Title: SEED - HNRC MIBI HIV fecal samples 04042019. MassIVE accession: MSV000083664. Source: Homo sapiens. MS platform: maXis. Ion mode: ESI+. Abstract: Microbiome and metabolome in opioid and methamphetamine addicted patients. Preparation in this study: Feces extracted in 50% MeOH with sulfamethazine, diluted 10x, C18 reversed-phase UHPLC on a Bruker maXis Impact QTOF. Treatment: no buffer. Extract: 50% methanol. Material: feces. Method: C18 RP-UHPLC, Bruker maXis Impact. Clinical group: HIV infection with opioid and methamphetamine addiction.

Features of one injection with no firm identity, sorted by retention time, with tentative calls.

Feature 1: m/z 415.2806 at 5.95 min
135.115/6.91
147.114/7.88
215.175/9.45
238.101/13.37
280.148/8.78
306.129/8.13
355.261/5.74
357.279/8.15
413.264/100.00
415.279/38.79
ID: The ion is C24H40NaO4+. This scan alone may not settle the call.

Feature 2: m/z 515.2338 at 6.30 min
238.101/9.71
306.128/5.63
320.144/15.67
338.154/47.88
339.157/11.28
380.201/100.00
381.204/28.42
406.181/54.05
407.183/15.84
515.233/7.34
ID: Ion C31H32FN2O4+, likely [M+H]+ of C31H31FN2O4; structure open. (p = 0.84).
Candidates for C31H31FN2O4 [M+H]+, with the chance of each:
CC(C)c1c(C(=O)Nc2ccc(O)cc2)c(-c2ccccc2)c(-c2ccc(F)cc2)n1CCCCC(=O)O (in silico) 16%
something else 84%
Peaks:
238.101 = C16H13FN+
515.233 = C31H32FN2O4+ (precursor)

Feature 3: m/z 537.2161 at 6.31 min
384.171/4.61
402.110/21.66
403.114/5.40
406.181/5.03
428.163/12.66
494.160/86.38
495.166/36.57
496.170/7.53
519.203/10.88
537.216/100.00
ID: Ion C31H31FN2NaO4+, likely [M+Na]+ of C31H31FN2O4; structure open. Another ion of the same compound would help confirm this. (p = 0.79).
Peaks:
519.203 = C31H29FN2NaO3+ (H2O lost)
537.216 = C31H31FN2NaO4+ (precursor)

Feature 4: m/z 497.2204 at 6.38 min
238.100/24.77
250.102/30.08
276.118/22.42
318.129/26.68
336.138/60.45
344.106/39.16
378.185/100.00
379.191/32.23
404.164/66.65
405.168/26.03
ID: Ion C31H30FN2O3+, likely [M+H]+ of C31H29FN2O3; structure open. (p = 0.87).
Peaks:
238.100 = C16H13FN+
250.102 = C17H13FN+
276.118 = C19H15FN+
318.129 = C21H17FNO+ (C10H13NO2 lost)
344.106 = C22H15FNO2+ (C9H15NO lost)

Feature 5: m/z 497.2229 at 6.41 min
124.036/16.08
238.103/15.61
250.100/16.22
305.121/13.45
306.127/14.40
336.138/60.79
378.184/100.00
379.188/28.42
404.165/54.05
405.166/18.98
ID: Ion C31H30FN2O3+, likely [M+H]+ of C31H29FN2O3; structure open. Class: Pyrroles. (p = 0.88).
Peaks:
238.103 = C16H13FN+
250.100 = C17H13FN+

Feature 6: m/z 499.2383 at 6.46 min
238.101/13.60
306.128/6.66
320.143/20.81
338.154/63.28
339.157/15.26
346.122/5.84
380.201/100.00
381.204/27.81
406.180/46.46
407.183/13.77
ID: [M+H]+ of C31H31FN2O3; best candidate, uncertain: CC(C)c1c(C(=O)Nc2ccccc2)c(-c2ccccc2)c(-c2ccc(F)cc2)n1CCCCC(=O)O. Class: Pyrroles. This scan alone may not settle the call. (p = 0.68).
Candidates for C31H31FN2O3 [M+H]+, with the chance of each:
CC(C)c1c(C(=O)Nc2ccccc2)c(-c2ccccc2)c(-c2ccc(F)cc2)n1CCCCC(=O)O 68%
something else 32%
Peaks:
238.101 = C16H13FN+
346.122 = C22H17FNO2+ (C9H15NO lost)

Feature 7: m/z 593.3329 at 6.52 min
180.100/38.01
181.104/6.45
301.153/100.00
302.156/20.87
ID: The ion is C33H45N4O6+. Class: Tetrapyrroles and derivatives. This scan alone may not settle the call. (p = 0.97).
Peaks:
180.100 = C10H14NO2+

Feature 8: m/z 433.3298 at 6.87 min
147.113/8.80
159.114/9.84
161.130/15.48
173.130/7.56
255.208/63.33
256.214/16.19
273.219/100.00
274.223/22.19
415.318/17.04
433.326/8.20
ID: [M+H]+ of C27H44O4; a weak lead is Barbourgenin, CC1C2C(CC3C4CCC5CC(O)CCC5(C)C4CCC32C)OC12CCC(CO)CO2 or something close to it. (p = 0.50).
Peaks:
159.114 = C12H15+
161.130 = C12H17+
173.130 = C13H17+
255.208 = C19H27+ (C8H18O4 lost)
273.219 = C19H29O+ (C8H16O3 lost)
415.318 = C27H43O3+ (H2O lost)
433.326 = C27H45O4+ (precursor)

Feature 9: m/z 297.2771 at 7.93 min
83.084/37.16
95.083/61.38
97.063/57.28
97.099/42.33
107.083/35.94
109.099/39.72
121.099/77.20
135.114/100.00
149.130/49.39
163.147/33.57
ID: Ion C19H37O2+, likely [M+H]+ of C19H36O2; structure open. Class: Fatty Acyls. (p = 0.83).
Peaks:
83.084 = C6H11+
95.083 = C7H11+
97.063 = C6H9O+
97.099 = C7H13+
107.083 = C8H11+ (C11H26O2 lost)
109.099 = C8H13+ (C11H24O2 lost)
121.099 = C9H13+ (C10H24O2 lost)
135.114 = C10H15+ (C9H22O2 lost)
149.130 = C11H17+ (C8H20O2 lost)
163.147 = C12H19+ (C7H18O2 lost)

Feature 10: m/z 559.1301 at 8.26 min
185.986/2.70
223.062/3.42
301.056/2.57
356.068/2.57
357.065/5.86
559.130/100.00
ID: Reads as siloxane background ion. This scan alone may not settle the call. (p = 0.93)

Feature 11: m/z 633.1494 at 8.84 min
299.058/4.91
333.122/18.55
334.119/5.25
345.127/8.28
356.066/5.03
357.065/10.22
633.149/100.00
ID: Reads as siloxane background ion. This scan alone may not settle the call. (p = 0.93)

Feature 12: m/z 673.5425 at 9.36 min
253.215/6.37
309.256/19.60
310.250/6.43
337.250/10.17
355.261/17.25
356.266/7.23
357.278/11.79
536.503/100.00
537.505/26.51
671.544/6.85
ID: Ion formula probably C42H73O6+. This scan alone may not settle the call.

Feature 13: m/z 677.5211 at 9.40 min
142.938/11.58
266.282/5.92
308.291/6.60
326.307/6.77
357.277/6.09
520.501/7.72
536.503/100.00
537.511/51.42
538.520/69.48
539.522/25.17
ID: Ion C36H74N2O7P+, likely [M+H]+ of C36H73N2O7P; structure open. (p = 0.75).
Peaks:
266.282 = C18H36N+
308.291 = C20H38NO+
357.277 = C24H37O2+

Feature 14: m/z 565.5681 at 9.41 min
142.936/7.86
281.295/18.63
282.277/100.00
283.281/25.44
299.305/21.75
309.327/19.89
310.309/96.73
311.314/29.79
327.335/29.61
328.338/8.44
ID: [M+H]+ of C36H72N2O2; probably N-[2-(hexadecanoylamino)ethyl]octadecanamide, CCCCCCCCCCCCCCCCCC(=O)NCCNC(=O)CCCCCCCCCCCCCCC or a near isomer. (p = 0.73).
Candidates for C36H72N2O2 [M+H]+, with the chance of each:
N-[2-(hexadecanoylamino)ethyl]octadecanamide, CCCCCCCCCCCCCCCCCC(=O)NCCNC(=O)CCCCCCCCCCCCCCC 73%
something else 27%
Peaks:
281.295 = C18H37N2+
282.277 = C18H36NO+
299.305 = C18H39N2O+
310.309 = C20H40NO+
327.335 = C20H43N2O+

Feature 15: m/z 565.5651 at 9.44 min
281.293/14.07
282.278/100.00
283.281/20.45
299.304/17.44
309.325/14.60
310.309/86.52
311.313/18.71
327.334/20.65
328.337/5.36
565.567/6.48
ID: [M+H]+ of C36H72N2O2; probably N-[2-(hexadecanoylamino)ethyl]octadecanamide, CCCCCCCCCCCCCCCCCC(=O)NCCNC(=O)CCCCCCCCCCCCCCC or a near isomer. (p = 0.73).
Candidates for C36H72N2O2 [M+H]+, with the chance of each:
N-[2-(hexadecanoylamino)ethyl]octadecanamide, CCCCCCCCCCCCCCCCCC(=O)NCCNC(=O)CCCCCCCCCCCCCCC 73%
something else 27%
Peaks:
281.293 = C18H37N2+
282.278 = C18H36NO+
299.304 = C18H39N2O+
309.325 = C20H41N2+
310.309 = C20H40NO+
327.334 = C20H43N2O+
565.567 = C36H73N2O2+ (precursor)

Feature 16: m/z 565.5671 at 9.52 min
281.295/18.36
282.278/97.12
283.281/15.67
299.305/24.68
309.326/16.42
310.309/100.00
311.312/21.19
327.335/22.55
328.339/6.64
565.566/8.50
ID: [M+H]+ of C36H72N2O2; a weak lead is N-[2-(hexadecanoylamino)ethyl]octadecanamide, CCCCCCCCCCCCCCCCCC(=O)NCCNC(=O)CCCCCCCCCCCCCCC or something close to it. This scan alone may not settle the call. (p = 0.68).
Candidates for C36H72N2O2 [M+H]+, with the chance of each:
N-[2-(hexadecanoylamino)ethyl]octadecanamide, CCCCCCCCCCCCCCCCCC(=O)NCCNC(=O)CCCCCCCCCCCCCCC 68%
something else 32%
Peaks:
281.295 = C18H37N2+
282.278 = C18H36NO+
299.305 = C18H39N2O+
309.326 = C20H41N2+
310.309 = C20H40NO+
327.335 = C20H43N2O+
565.566 = C36H73N2O2+ (precursor)

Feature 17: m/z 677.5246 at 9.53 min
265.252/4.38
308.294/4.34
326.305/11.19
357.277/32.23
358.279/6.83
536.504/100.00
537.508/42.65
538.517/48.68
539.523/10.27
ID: Tentatively the lipid PE-Cer 34:1;O3 (C36H73N2O7P, [M+H]+). (p = 0.59).
Peaks:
265.252 = C18H33O+
308.294 = C20H38NO+
326.305 = C20H40NO2+
357.277 = C24H37O2+
538.517 = C34H68NO3+ (C2H6NO4P lost)

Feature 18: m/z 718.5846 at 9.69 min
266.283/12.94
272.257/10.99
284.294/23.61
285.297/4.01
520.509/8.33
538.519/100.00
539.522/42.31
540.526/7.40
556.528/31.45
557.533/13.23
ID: Likely the lipid HexCer 34:0;O3 (C40H79NO9, [M+H]+). (p = 0.79).
Peaks:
266.283 = C18H36N+
272.257 = C16H34NO2+
284.294 = C18H38NO+
520.509 = C34H66NO2+ (C6H14O7 lost)
538.519 = C34H68NO3+ (C6H12O6 lost)
556.528 = C34H70NO4+ (C6H10O5 lost)

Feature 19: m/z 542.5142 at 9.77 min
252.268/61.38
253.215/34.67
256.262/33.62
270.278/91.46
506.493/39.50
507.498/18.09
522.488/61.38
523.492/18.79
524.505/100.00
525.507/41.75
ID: The ion is C33H68NO4+. Class: Sphingolipids. (p = 1.00).
Peaks:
252.268 = C17H34N+
253.215 = C16H29O2+
256.262 = C16H34NO+
270.278 = C17H36NO+
506.493 = C33H64NO2+ (2 H2O lost)

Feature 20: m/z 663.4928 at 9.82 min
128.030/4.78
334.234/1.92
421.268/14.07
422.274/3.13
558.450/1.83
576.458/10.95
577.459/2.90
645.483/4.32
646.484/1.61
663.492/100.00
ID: Ion C36H68N2NaO7+, likely [M+Na]+ of C36H68N2O7; structure open. This scan alone may not settle the call. (p = 0.80).
Candidates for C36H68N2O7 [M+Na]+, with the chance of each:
CC(C)CCCCCCCCCCCC(=O)OC(CCCCCCCCCCC(C)C)CC(=O)NCC(=O)NC(CO)C(=O)O 23%
NAGlySer 15:0/16:0, CCCCCCCCCCCCCCC(=O)OC(CCCCCCCC)CCCCCCC(=O)NCC(=O)NC(CO)C(=O)O 10%
Topostin D (D640), CCCCCCCCCCCCCC(CC(=O)NCC(=O)NC(CO)C(=O)O)OC(=O)CCCCCCCCCCCC(C)C 8%
something else 59%
Peaks:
128.030 = C3H7NNaO3+
421.268 = C21H38N2NaO5+
558.450 = C35H60NO4+ (CH8NNaO3 lost)
663.492 = C36H68N2NaO7+ (precursor)

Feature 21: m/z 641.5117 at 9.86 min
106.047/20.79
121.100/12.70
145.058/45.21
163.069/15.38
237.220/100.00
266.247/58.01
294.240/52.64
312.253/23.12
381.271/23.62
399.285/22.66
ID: Ion formula probably C36H69N2O7+. This scan alone may not settle the call. (p = 0.66).
Candidates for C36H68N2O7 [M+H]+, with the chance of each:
CC(C)CCCCCCCCCCCC(=O)OC(CCCCCCCCCCC(C)C)CC(=O)NCC(=O)NC(CO)C(=O)O 6%
Topostin D (D640), CCCCCCCCCCCCCC(CC(=O)NCC(=O)NC(CO)C(=O)O)OC(=O)CCCCCCCCCCCC(C)C 6%
NAGlySer 15:0/16:0, CCCCCCCCCCCCCCC(=O)OC(CCCCCCCC)CCCCCCC(=O)NCC(=O)NC(CO)C(=O)O 3%
something else 85%
Peaks:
106.047 = C3H8NO3+
121.100 = C9H13+
145.058 = C5H9N2O3+
163.069 = C5H11N2O4+
237.220 = C16H29O+
266.247 = C17H32NO+
294.240 = C18H32NO2+
381.271 = C21H37N2O4+
399.285 = C21H39N2O5+

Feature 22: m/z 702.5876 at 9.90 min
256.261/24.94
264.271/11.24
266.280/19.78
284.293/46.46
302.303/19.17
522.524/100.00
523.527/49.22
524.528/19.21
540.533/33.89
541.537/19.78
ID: Tentatively the lipid HexCer 34:0;O2 (C40H79NO8, [M+H]+). (p = 0.63).
Peaks:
256.261 = C16H34NO+
266.280 = C18H36N+
284.293 = C18H38NO+
302.303 = C18H40NO2+
522.524 = C34H68NO2+ (C6H12O6 lost)
540.533 = C34H70NO3+ (C6H10O5 lost)

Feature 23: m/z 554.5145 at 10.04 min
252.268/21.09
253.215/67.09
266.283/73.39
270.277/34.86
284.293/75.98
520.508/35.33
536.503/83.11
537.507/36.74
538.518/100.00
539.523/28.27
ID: The ion is C34H68NO4+. (p = 1.00).
Peaks:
252.268 = C17H34N+
253.215 = C16H29O2+
266.283 = C18H36N+
270.277 = C17H36NO+
284.293 = C18H38NO+
536.503 = C34H66NO3+ (H2O lost)

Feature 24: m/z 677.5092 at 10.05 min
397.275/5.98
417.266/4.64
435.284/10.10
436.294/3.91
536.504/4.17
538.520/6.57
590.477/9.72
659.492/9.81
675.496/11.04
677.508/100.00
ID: Ion C37H70N2NaO7+, likely [M+Na]+ of C37H70N2O7; structure open. (p = 0.91).
Candidates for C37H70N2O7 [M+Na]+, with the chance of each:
CC(C)CCCCCCCCCCCC(=O)OC(CCCCCCCCCCCC(C)C)CC(=O)NCC(=O)NC(CO)C(=O)O 48%
NAGlySer 15:0/17:0, CCCCCCCCCCCCCCC(=O)OC(CCCCCCCC)CCCCCCCC(=O)NCC(=O)NC(CO)C(=O)O 11%
CCCC(C)CCCCCCCCCC(CC(=O)NCC(=O)NC(CO)C(=O)O)OC(=O)CCCCCCCCCCCC(C)C 6%
something else 35%
Peaks:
417.266 = C22H38N2NaO4+
536.504 = C34H66NO3+ (C3H4NNaO4 lost)
590.477 = C36H64NO5+ (CH6NNaO2 lost)
659.492 = C37H68N2NaO6+ (H2O lost)
677.508 = C37H70N2NaO7+ (precursor)

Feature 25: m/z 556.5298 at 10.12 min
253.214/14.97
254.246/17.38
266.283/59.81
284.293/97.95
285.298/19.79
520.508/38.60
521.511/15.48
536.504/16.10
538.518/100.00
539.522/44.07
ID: Likely the lipid Cer 34:0;O3 (C34H69NO4, [M+H]+). (p = 0.86).
Peaks:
253.214 = C16H29O2+
254.246 = C16H32NO+
266.283 = C18H36N+
284.293 = C18H38NO+
520.508 = C34H66NO2+ (2 H2O lost)
538.518 = C34H68NO3+ (H2O lost)

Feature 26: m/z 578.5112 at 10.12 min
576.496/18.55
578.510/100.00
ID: The ion is C34H69NNaO4+. Another ion of the same compound would help confirm this.

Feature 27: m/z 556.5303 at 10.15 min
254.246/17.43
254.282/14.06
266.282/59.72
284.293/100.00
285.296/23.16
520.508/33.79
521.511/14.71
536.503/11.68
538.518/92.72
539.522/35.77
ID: Likely the lipid Cer 34:0;O3 (C34H69NO4, [M+H]+). (p = 0.86).
Peaks:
254.246 = C16H32NO+
254.282 = C17H36N+
266.282 = C18H36N+
284.293 = C18H38NO+
520.508 = C34H66NO2+ (2 H2O lost)
538.518 = C34H68NO3+ (H2O lost)

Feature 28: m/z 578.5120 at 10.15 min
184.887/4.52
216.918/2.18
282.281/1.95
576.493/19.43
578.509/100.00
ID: The ion is C34H69NNaO4+. Another ion of the same compound would help confirm this.

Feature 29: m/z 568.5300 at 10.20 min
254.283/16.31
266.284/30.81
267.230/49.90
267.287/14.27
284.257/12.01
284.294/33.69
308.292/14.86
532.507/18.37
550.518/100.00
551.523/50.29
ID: Ion C35H70NO4+, likely [M+H]+ of C35H69NO4; structure open. Class: Sphingolipids. (p = 0.90).
Peaks:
254.283 = C17H36N+
266.284 = C18H36N+
267.230 = C17H31O2+
284.257 = C17H34NO2+
284.294 = C18H38NO+
308.292 = C20H38NO+
532.507 = C35H66NO2+ (2 H2O lost)
550.518 = C35H68NO3+ (H2O lost)

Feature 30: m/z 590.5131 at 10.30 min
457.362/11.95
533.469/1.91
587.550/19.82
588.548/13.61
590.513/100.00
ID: The ion is C35H69NNaO4+. Another ion of the same compound would help confirm this.
